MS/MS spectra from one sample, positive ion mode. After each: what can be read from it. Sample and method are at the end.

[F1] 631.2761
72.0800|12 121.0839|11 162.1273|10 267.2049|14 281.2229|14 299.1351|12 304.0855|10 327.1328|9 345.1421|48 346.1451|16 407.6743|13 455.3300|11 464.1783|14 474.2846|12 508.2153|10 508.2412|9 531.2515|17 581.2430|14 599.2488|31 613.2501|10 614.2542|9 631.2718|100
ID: Ion formula probably C34H39N4O8+.

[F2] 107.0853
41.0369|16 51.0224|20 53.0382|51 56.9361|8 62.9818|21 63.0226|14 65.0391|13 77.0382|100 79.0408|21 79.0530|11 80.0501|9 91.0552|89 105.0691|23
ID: Ion formula probably C8H11+. This spectrum alone may not be enough to confirm it. Confidence 0.79.
Peak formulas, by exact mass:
  51.0224 C4H3+
  53.0382 C4H5+
  63.0226 C5H3+
  65.0391 C5H5+
  77.0382 C6H5+

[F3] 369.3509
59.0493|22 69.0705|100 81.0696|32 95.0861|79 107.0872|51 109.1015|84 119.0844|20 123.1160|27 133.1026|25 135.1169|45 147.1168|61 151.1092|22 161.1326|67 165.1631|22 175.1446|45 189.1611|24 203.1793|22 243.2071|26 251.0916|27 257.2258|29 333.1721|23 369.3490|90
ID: Ion formula probably C27H45+. Confidence 0.69.
Peak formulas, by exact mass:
  69.0705 C5H9+
  81.0696 C6H9+
  95.0861 C7H11+
  109.1015 C8H13+
  119.0844 C9H11+
  123.1160 C9H15+
  135.1169 C10H15+
  147.1168 C11H15+
  161.1326 C12H17+
  165.1631 C12H21+
  203.1793 C15H23+
  257.2258 C19H29+
  369.3490 C27H45+ (precursor)
Candidates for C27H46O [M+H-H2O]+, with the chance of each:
  Cholesterol, CC(C)CCCC(C)C1CCC2C3CC=C4CC(O)CCC4(C)C3CCC12C (10%)
  5alpha-cholest-7-en-3beta-ol, CC(C)CCCC(C)C1CCC2C3=CCC4CC(O)CCC4(C)C3CCC21C (4%)
  something else (86%)

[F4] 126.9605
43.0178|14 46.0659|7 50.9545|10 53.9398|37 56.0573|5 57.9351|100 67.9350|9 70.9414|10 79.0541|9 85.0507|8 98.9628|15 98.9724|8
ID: Reads as inorganic or metal-containing ion. Confidence 0.80.

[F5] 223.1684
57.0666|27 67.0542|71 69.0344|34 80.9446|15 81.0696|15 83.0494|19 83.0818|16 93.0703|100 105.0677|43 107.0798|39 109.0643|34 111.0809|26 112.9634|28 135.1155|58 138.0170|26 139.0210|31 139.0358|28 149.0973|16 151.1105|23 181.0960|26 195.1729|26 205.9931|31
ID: Mass differences fit CO to 195.1729. Low-mass fragments fit 109.0643 C7H9O+, 83.0494 C5H7O+, 81.0696 C6H9+, 67.0542 C5H7+. No formula scored well. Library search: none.

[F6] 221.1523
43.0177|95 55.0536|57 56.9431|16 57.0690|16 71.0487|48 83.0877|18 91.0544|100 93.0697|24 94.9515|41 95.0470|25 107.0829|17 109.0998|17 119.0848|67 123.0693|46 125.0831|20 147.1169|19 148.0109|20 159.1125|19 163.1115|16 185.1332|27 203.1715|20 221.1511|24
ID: Low-mass fragments fit 163.1115 C11H15O+, 147.1169 C11H15+, 93.0697 C7H9+, 91.0544 C7H7+, 71.0487 C4H7O+, 43.0177 C2H3O+. No formula scored well. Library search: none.

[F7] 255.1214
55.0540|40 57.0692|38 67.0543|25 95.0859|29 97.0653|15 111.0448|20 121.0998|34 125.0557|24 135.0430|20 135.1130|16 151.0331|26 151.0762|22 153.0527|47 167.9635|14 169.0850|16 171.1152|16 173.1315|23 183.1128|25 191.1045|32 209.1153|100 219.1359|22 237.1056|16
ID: Mass differences fit CH2O2 to 209.1153, CH2O2 + H2O to 191.1045. Low-mass fragments fit 135.1130 C5H15N2O2+, 95.0859 C7H11+, 67.0543 C5H7+, 55.0540 C4H7+. No formula scored well. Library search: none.

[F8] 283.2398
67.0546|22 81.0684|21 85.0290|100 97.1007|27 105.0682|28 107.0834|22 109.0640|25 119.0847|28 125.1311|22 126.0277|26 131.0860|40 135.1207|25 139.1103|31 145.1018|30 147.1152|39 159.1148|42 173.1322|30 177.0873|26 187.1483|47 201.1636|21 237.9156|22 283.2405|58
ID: Low-mass fragments fit 173.1322 C13H17+, 97.1007 C7H13+. No formula scored well. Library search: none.

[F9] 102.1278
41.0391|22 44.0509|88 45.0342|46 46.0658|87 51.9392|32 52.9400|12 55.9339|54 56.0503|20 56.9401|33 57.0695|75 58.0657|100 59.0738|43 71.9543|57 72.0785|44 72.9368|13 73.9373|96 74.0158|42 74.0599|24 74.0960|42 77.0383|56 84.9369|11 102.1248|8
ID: C6H16N+; most likely C6H15N as [M+H]+. No structure assigned.

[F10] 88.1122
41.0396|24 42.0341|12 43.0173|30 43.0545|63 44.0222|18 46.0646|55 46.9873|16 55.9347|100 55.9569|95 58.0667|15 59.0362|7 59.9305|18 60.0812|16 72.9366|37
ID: C5H14N+; most likely C5H13N as [M+H]+. No structure assigned. Some main peaks are unassigned, so the spectrum may be mixed.

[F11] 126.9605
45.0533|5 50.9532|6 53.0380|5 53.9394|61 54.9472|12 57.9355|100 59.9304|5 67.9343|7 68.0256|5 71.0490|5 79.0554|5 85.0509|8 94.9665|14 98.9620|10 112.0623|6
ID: Reads as inorganic or metal-containing ion. Confidence 0.80.

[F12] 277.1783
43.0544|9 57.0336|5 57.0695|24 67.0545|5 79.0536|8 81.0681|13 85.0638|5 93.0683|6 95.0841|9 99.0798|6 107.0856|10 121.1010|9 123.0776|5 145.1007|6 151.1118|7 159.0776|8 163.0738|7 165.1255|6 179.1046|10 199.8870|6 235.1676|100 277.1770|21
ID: Mass differences fit C2H2O to 235.1676. Low-mass fragments fit 151.1118 C10H15O+, 145.1007 C11H13+, 121.1010 C9H13+, 107.0856 C8H11+, 57.0695 C4H9+, 43.0544 C3H7+. No formula scored well. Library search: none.

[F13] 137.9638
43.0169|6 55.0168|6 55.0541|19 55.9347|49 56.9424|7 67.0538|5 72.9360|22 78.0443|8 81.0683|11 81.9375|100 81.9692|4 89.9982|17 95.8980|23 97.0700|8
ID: Reads as inorganic or metal-containing ion. This scan alone may not settle the call. Confidence 0.78.

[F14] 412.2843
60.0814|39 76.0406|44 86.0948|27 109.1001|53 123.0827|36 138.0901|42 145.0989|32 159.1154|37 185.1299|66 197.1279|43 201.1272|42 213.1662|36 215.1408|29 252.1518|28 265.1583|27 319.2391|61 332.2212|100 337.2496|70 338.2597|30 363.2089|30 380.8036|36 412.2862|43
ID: Ion formula probably C26H38NO3+. Some main peaks are unassigned, so the spectrum may be mixed.

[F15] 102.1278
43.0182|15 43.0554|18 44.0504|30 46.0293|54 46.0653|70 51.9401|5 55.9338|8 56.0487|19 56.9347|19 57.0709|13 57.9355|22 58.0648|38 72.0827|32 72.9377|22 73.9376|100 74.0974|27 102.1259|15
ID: Ion formula probably C6H16N+. This spectrum alone may not be enough to confirm it. Some main peaks are unassigned, so the spectrum may be mixed.

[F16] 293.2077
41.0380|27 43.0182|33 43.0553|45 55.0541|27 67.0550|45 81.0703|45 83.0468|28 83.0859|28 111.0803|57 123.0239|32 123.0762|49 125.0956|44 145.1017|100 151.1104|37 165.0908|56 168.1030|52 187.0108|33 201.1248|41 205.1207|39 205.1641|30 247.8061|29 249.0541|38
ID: Low-mass fragments fit 125.0956 C8H13O+, 111.0803 C7H11O+, 55.0541 C4H7+, 43.0182 C2H3O+. No formula scored well. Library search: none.

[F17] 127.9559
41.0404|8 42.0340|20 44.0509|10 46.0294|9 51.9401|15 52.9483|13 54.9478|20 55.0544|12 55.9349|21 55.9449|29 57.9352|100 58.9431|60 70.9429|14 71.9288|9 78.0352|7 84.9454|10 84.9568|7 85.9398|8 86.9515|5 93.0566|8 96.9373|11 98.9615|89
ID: Reads as inorganic or metal-containing ion. Confidence 0.80.

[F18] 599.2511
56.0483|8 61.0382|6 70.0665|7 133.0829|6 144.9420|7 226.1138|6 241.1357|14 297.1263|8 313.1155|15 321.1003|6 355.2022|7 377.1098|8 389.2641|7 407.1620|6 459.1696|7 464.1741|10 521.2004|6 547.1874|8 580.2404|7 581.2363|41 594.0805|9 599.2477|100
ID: Ion formula probably C33H35N4O7+. This spectrum alone may not be enough to confirm it.

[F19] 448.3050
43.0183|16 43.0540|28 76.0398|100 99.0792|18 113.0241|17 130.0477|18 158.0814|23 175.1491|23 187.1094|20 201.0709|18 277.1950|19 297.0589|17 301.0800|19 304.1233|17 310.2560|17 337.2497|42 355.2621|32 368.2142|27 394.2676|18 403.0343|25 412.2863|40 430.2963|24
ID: Ion formula probably C26H42NO5+.

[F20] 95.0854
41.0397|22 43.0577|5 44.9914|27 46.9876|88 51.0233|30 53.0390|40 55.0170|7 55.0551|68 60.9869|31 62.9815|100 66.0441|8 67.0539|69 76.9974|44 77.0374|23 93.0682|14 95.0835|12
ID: Ion formula probably C7H11+. This spectrum alone may not be enough to confirm it. Some main peaks are unassigned, so the spectrum may be mixed.

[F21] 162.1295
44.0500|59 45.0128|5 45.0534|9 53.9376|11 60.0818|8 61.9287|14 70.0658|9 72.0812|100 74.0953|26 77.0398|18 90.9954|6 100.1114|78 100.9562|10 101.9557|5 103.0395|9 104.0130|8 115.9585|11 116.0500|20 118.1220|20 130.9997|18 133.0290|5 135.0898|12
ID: Low-mass fragments fit 72.0812 C4H10N+. No formula scored well. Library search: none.

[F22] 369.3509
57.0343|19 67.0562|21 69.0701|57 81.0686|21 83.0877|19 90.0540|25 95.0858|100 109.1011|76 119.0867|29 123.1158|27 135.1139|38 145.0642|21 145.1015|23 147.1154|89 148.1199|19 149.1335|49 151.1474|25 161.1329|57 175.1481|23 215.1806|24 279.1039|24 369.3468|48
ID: Low-mass fragments fit 145.0642 C10H9O+, 109.1011 C8H13+, 95.0858 C7H11+, 69.0701 C5H9+. No formula scored well. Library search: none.

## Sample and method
Species: Homo sapiens
Mass spectrometer: 6545 Q-TOF LC/MS
Project: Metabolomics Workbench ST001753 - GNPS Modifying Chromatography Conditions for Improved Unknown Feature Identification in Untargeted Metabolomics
